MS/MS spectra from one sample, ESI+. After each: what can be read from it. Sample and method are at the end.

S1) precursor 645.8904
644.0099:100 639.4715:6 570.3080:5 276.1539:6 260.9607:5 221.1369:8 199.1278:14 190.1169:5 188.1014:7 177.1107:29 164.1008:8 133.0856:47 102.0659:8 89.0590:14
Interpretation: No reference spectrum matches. No confident formula. Small ions: 133.0856 C6H13O3+, 102.0659 C3H8N3O+, 89.0590 C4H9O2+. Commonly read as 133.0856 (polyethylene glycol unit), though other structures fit. Eluted at 4.2 min.

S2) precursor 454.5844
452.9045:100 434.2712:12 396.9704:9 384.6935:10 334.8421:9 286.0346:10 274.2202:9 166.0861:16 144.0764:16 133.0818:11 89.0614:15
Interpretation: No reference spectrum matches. No confident formula. Small ions: 166.0861 C9H12NO2+, 144.0764 C5H10N3O2+. Eluted at 4.2 min.

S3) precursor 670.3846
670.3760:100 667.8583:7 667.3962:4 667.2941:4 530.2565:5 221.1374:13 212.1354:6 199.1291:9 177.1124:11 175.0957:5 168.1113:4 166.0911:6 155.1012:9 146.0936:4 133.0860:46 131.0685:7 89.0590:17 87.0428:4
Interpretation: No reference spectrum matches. No confident formula. Small ions: 89.0590 C4H9O2+. Commonly read as 89.0590 (polyethylene glycol unit), though other structures fit. Eluted at 4.2 min.

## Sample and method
Organism or sample type: Homo sapiens
Instrument: maXis
Preparation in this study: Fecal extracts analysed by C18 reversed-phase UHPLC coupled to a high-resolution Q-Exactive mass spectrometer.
Clinical group: healthy
Material: feces
Dataset: IBD Severity Part 2 Human Samples
Repository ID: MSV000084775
